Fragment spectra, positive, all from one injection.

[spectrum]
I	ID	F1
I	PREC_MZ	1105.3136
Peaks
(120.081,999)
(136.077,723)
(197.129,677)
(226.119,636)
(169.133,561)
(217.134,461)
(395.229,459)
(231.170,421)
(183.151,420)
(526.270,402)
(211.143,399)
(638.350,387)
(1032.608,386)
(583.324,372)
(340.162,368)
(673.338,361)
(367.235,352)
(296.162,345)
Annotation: By mass alone: 120.081 C8H10N+. Commonly read as 120.081 (phenylalanine immonium), though other structures fit. No formula scored well. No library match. Observed at 5.2 min.

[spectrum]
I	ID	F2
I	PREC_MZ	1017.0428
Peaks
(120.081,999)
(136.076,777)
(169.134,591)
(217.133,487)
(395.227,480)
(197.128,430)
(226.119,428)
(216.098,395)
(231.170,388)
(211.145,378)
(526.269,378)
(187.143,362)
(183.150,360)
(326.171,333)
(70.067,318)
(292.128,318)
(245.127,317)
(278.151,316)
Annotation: By mass alone: 136.076 C8H10NO+, 120.081 C8H10N+. Commonly read as 136.076 (tyrosine immonium), 120.081 (phenylalanine immonium), though other structures fit. No formula scored well. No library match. Observed at 5.2 min.

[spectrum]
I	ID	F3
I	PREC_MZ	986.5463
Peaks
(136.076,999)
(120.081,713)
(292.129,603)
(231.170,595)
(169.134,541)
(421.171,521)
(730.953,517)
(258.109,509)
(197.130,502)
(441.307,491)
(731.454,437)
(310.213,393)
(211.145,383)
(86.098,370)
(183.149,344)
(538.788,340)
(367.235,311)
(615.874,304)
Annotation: By mass alone: 136.076 C8H10NO+, 120.081 C8H10N+. Commonly read as 136.076 (tyrosine immonium), 120.081 (phenylalanine immonium), though other structures fit. No formula scored well. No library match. Observed at 5.4 min.

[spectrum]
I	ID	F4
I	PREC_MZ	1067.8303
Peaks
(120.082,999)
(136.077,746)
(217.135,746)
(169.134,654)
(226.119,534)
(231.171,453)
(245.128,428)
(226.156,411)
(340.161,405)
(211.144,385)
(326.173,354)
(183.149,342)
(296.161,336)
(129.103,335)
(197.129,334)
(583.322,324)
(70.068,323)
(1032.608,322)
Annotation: By mass alone: 129.103 C6H13N2O+. No formula scored well. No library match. Observed at 5.4 min.

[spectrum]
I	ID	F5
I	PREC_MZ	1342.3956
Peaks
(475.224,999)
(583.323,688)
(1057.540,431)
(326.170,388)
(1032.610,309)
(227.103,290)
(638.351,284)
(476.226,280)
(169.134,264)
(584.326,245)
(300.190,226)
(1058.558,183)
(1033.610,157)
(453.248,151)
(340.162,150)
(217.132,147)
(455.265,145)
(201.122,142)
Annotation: By mass alone: 169.134 C9H17N2O+. No formula scored well. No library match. Observed at 5.5 min.

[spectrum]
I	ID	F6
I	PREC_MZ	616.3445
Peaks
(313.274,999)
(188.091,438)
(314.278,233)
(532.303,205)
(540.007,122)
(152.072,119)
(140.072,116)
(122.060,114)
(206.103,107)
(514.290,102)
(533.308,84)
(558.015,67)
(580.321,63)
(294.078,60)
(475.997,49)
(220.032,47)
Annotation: Likely formula C27H54NO12P ([M+H]+, ion C27H55NO12P+). Observed at 6.8 min.

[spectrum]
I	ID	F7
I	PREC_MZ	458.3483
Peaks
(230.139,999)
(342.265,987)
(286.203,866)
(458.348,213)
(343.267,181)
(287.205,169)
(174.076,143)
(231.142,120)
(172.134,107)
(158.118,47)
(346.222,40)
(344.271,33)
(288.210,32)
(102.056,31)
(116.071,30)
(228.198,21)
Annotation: Formula candidates: C25H48NO6+ 0.74. If C25H48NO6+: assigned ions: 342.265 C19H36NO4+, 286.203 C15H28NO4+, 230.139 C11H20NO4+, 172.134 C9H18NO2+, 158.118 C8H16NO2+. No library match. Observed at 7.4 min.

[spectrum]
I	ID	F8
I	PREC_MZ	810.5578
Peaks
(177.113,999) "C8H17O4+"
(247.205,958)
(291.233,934) "C19H31O2+"
(810.561,912) "C41H80NO14+ precursor"
(133.086,624) "C6H13O3+"
(207.999,563)
(793.533,418) "C41H77O14+ (loss of NH3)"
(89.061,410) "C4H9O2+"
(794.540,342)
(292.234,310)
(135.082,208) "C9H11O+"
(165.092,202) "C10H13O2+"
(317.245,175)
(629.560,167)
Annotation: Tentatively CCCCCCCCCc1ccc(OCCOCCOCCOCCOCCOCCOCCOCCOCCOCCOCCOCCOCCO)cc1 (C41H76O14, [M+NH4]+). Observed at 7.5 min.

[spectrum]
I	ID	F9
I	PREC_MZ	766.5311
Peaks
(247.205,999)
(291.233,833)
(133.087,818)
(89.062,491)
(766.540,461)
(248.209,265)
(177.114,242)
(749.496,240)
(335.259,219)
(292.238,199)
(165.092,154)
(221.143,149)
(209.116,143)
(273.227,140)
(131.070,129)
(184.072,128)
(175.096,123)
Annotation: Best ion formula, uncertain: C39H76NO13+. The call may need more than this one scan. Observed at 7.6 min.

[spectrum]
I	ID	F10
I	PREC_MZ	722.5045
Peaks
(291.234,999) "C19H31O2+"
(133.086,907) "C6H13O3+"
(247.205,885)
(89.060,543) "C4H9O2+"
(177.112,532) "C8H17O4+"
(722.502,460) "C37H72NO12+ precursor"
(705.480,270) "C37H69O12+ (loss of NH3)"
(335.260,260) "C21H35O3+"
(273.228,183)
(184.075,177) "C9H12O4+•"
Annotation: [M+NH4]+ of C37H68O12; a weak lead is CCCCCCCCCc1ccc(OCCOCCOCCOCCOCCOCCOCCOCCOCCOCCOCCO)cc1 or something close to it. Observed at 7.6 min.
Chance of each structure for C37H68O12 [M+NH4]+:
27% CCCCCCCCCc1ccc(OCCOCCOCCOCCOCCOCCOCCOCCOCCOCCOCCO)cc1
14% CCCCCCC(C)(C)c1ccc(OCCOCCOCCOCCOCCOCCOCCOCCOCCOCCOCCO)cc1
3% CCC(C)CCC(CC)c1ccc(OCCOCCOCCOCCOCCOCCOCCOCCOCCOCCOCCO)cc1
56% something else

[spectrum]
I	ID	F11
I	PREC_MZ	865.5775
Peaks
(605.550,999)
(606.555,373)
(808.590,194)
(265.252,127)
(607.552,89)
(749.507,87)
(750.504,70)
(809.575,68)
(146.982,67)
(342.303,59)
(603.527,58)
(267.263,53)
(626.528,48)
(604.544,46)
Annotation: The ion is C45H86O13P+. Observed at 9.1 min.

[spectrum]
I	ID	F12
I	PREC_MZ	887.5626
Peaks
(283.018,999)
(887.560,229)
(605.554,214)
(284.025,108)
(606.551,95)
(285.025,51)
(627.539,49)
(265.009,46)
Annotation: The ion is C45H85NaO13P+. Observed at 13.2 min.

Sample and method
Source given for the study: food metagenome
MS platform: maXis
Study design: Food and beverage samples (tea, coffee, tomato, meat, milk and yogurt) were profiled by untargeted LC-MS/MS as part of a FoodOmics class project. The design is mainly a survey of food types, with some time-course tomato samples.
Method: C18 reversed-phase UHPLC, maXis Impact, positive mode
Material: yogurt
Extract: ethanol
Dataset: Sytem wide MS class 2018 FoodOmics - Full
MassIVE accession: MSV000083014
